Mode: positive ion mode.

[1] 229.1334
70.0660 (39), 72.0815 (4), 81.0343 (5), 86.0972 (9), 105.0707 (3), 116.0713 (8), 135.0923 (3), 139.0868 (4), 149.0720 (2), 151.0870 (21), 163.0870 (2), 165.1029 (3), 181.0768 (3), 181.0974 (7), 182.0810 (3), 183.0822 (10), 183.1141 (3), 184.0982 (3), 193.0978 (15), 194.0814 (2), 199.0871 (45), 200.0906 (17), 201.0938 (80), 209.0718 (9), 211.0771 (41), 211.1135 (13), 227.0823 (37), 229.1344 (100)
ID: Ion formula probably C14H17N2O+. This spectrum alone may not be enough to confirm it. tR 461 s.

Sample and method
Source given for the study: cereal vinegar sediment (food)
Acquired on: Q Exactive HF-X
Study design: Untargeted LC-MS/MS profiling of the metabolite composition of cereal vinegar sediment, a precipitate from traditional grain vinegar. Runs are replicate extracts of the same sediment in positive mode; the hepatoprotective mouse study is not part of these runs.
Method: positive mode, HSS T3, Q Exactive HF-X
Extract: 80% methanol
Material: cereal vinegar sediment
Study: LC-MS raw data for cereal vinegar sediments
